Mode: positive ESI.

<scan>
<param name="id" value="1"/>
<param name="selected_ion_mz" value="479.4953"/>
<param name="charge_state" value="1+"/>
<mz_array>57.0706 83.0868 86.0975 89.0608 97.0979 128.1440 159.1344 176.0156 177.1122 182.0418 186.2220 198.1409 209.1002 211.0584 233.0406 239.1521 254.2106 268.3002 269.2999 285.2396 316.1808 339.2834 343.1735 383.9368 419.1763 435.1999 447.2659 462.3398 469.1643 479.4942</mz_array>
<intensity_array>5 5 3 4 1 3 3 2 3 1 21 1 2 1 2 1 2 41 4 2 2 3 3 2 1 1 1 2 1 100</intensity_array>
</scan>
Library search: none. Ranked ion formulas (unconfirmed): C31H63N2O+ 0.56. The first would be C31H62N2O as [M+H]+. Under C31H63N2O+: assigned ions: 268.3002 C18H38N+, 186.2220 C12H28N+, 128.1440 C8H18N+, 86.0975 C5H12N+, 83.0868 C6H11+, 57.0706 C4H9+. Elutes at 975 s.

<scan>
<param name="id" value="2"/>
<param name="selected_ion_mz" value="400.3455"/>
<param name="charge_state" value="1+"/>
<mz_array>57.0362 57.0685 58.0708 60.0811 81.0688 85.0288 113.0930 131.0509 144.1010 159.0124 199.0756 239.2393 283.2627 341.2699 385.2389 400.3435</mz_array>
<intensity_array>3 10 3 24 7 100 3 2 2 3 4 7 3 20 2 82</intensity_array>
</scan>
Best ion formula, uncertain: C23H46NO4+. A better scan would help confirm this. Elutes at 964 s.
Assigned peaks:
- 60.0811: C3H10N+
- 85.0288: C4H5O2+
- 341.2699: C20H37O4+ (loss of C3H9N)
- 400.3435: C23H46NO4+ (precursor)

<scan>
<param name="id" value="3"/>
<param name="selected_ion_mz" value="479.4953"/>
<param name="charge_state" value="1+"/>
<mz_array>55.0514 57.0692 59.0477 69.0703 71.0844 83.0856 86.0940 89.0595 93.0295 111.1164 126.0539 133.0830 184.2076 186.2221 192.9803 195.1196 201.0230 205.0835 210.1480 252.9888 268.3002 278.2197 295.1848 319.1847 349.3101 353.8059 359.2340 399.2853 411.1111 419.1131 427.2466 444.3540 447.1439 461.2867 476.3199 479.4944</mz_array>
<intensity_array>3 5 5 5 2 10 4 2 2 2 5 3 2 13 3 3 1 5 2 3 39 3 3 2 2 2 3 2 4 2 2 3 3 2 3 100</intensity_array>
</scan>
Best ion formula, uncertain: C31H63N2O+. Elutes at 934 s.
Assigned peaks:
- 57.0692: C4H9+
- 69.0703: C5H9+
- 83.0856: C6H11+
- 111.1164: C8H15+
- 184.2076: C12H26N+
- 186.2221: C12H28N+
- 268.3002: C18H38N+
- 479.4944: C31H63N2O+ (precursor)

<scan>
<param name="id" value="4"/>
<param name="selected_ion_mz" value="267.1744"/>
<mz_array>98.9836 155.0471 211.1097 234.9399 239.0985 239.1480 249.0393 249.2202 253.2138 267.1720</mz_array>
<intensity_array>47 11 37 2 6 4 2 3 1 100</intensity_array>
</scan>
[M+H]+ of C12H27O4P, probably Tributyl phosphate, CCCCOP(=O)(OCCCC)OCCCC. Likely class: Organic phosphoric acids and derivatives. Elutes at 939 s.
Assigned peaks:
- 98.9836: H4O4P+
- 155.0471: C4H12O4P+
- 211.1097: C8H20O4P+ (piece *OP(=O)(OCCCC)OCCCC)
- 267.1720: C12H28O4P+ (precursor)
Ranked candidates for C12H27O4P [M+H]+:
- Tributyl phosphate, CCCCOP(=O)(OCCCC)OCCCC: 89%
- other: 11%

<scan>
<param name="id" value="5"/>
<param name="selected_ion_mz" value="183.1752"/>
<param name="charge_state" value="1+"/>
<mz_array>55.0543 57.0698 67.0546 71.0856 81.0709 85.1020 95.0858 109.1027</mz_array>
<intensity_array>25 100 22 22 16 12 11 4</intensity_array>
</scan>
Likely Dodecanoic acid, CCCCCCCCCCCC(=O)O or a close isomer (C12H24O2, [M+H-H2O]+). Likely class: Fatty Acyls. Elutes at 967 s.
Assigned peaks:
- 55.0543: C4H7+
- 57.0698: C4H9+
- 67.0546: C5H7+
- 71.0856: C5H11+
- 81.0709: C6H9+
- 85.1020: C6H13+ (loss of C6H10O)
- 95.0858: C7H11+ (loss of C5H12O)
Ranked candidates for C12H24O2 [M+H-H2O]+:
- Dodecanoic acid, CCCCCCCCCCCC(=O)O: 72%
- other: 28%

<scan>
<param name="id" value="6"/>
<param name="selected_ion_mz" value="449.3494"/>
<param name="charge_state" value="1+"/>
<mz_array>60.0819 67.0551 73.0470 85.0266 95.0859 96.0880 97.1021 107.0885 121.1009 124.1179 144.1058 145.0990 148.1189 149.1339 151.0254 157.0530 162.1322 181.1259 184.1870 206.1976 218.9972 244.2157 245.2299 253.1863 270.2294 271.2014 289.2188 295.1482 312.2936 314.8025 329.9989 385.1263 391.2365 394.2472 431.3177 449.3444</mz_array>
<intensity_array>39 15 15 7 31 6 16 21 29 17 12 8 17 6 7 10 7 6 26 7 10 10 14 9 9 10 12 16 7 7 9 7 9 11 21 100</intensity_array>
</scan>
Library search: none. Formula: undetermined. Elutes at 953 s.

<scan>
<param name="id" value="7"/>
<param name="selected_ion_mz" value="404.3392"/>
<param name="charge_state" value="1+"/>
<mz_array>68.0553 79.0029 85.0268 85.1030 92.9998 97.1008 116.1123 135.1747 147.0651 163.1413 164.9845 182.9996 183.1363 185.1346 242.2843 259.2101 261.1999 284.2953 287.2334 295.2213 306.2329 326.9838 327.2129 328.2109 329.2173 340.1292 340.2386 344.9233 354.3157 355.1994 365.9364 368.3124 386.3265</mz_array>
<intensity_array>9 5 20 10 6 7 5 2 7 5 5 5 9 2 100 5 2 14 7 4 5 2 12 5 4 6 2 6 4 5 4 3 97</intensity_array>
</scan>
C22H46NO5+; most likely C22H45NO5 as [M+H]+. No structure assigned. Elutes at 951 s.
Assigned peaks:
- 79.0029: CH3O4+
- 97.1008: C7H13+
- 147.0651: C6H11O4+
- 242.2843: C16H36N+
- 284.2953: C18H38NO+
- 386.3265: C22H44NO4+ (loss of H2O)

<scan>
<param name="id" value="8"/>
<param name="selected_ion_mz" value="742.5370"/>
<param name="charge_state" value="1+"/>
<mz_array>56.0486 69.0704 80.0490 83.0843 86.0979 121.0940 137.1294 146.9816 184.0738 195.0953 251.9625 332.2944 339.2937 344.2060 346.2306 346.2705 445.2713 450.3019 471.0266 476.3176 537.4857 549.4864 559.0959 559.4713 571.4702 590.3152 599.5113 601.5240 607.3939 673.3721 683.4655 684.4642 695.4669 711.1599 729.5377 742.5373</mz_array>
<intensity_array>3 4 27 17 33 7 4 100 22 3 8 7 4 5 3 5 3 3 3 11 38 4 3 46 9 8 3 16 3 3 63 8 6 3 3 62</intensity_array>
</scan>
Best ion formula, uncertain: C39H78NNaO8P+. Elutes at 1002 s.
Assigned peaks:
- 80.0490: C5H6N+
- 146.9816: C2H5NaO4P+
- 346.2705: C20H37NNaO2+
- 683.4655: C36H69NaO8P+ (loss of C3H9N)
- 742.5373: C39H78NNaO8P+ (precursor)

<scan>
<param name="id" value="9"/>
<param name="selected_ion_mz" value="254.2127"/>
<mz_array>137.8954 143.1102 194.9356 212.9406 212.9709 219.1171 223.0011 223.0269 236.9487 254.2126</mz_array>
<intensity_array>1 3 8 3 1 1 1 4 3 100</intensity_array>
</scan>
Best ion formula, uncertain: C15H28NO2+. Elutes at 949 s.

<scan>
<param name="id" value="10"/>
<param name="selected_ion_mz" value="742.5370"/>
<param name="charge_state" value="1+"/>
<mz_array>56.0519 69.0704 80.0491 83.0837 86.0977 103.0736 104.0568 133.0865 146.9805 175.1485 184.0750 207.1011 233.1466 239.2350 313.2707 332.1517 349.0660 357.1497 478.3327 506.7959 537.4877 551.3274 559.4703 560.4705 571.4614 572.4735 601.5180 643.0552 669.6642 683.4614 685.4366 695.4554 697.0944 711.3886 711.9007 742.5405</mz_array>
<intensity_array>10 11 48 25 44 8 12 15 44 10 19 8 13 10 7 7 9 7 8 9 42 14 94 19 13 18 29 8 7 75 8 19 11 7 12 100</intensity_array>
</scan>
Best ion formula, uncertain: C39H78NNaO8P+. Likely class: Glycerophospholipids. Elutes at 935 s.
Assigned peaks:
- 69.0704: C5H9+
- 80.0491: C5H6N+
- 86.0977: C5H12N+
- 175.1485: C13H19+
- 478.3327: C24H49NO6P+
- 601.5180: C37H70NaO4+
- 683.4614: C36H69NaO8P+ (loss of C3H9N)
- 742.5405: C39H78NNaO8P+ (precursor)

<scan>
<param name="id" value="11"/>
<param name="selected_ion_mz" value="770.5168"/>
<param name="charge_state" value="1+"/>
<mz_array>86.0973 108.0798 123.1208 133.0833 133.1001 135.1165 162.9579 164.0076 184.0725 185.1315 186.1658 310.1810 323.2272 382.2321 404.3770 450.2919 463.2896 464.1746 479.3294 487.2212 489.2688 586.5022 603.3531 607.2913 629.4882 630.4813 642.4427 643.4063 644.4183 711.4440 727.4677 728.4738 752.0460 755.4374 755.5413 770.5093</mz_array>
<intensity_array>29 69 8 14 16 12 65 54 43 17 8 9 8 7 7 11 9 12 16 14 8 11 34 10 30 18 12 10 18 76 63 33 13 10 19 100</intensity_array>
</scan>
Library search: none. Formula: undetermined. Losses from the precursor: C3H9N to 711.4440. Elutes at 949 s.

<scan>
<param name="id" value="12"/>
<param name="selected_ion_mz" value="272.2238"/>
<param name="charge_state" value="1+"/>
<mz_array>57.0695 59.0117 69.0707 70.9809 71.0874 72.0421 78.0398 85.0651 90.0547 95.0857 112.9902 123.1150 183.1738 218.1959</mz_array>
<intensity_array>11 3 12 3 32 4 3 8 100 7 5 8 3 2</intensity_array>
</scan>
C15H30NO3+; most likely C15H29NO3 as [M+H]+. No structure assigned. Likely class: Carboxylic acids and derivatives. Elutes at 993 s.
Assigned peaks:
- 57.0695: C4H9+
- 69.0707: C5H9+
- 85.0651: C5H9O+
- 90.0547: C3H8NO2+
- 95.0857: C7H11+
Ranked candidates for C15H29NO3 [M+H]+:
- 2-(dodecanoylamino)propanoic acid, CCCCCCCCCCCC(=O)NC(C)C(=O)O: 30%
- N-Dodecanoyl-N-methylglycine, CCCCCCCCCCCC(=O)N(C)CC(=O)O: 13%
- other: 57%

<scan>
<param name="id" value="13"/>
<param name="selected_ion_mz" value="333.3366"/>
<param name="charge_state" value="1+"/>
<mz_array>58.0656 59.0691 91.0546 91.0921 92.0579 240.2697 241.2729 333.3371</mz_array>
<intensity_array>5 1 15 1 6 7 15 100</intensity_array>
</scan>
[M]+ of C23H42N; a weak lead is Benzyl-dimethyl-tetradecylammonium, CCCCCCCCCCCCCC[N+](C)(C)Cc1ccccc1 or something close to it. The selected precursor is its M+1 isotope peak. Elutes at 920 s.

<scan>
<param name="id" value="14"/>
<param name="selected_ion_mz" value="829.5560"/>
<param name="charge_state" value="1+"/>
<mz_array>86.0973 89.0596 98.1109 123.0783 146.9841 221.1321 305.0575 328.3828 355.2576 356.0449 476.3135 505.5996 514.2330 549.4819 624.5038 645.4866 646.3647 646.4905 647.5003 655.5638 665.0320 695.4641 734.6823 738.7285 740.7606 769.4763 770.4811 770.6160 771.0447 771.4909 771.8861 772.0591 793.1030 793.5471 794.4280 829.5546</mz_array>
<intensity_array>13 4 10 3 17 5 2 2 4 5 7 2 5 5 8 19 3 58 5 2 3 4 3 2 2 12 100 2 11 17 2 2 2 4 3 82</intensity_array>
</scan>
Best ion formula, uncertain: C46H80NNaO8P+. The selected precursor is its M+1 isotope peak. Elutes at 942 s.

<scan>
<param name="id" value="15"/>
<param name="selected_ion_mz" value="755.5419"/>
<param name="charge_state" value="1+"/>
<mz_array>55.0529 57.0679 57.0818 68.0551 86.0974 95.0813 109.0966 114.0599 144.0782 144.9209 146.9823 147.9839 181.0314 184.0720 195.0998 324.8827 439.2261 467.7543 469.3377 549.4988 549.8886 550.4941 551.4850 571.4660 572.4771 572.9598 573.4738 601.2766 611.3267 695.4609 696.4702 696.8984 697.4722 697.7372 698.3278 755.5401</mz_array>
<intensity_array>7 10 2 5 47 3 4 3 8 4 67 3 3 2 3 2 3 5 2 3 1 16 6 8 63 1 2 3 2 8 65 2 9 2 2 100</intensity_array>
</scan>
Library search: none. Formula: undetermined. Losses from the precursor: C3H9N to 696.4702. Elutes at 915 s.

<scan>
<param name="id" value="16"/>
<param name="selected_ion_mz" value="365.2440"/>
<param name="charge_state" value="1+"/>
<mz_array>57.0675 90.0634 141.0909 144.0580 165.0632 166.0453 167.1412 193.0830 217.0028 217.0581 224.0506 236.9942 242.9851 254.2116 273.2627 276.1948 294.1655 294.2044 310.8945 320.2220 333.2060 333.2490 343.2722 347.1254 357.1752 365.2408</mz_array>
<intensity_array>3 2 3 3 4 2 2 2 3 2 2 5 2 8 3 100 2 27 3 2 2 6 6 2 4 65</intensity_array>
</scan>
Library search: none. Ranked ion formulas (unconfirmed): C20H33N2O4+ 0.11. Elutes at 949 s.

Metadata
Sample origin: Mus musculus
Acquired on: 6545 Q-TOF LC/MS
Material: bronchoalveolar lavage fluid
Latitude and longitude as deposited: 40.00 N, 83.02 W
Extract: chloroform-methanol-water (1:3:1)
Treatment: no ARDS, untreated
Health: healthy
Data set: Untargeted metabolomics of mice BALF (treatment of ARDS with EVs) (POS mode 1E4 1E3)
MassIVE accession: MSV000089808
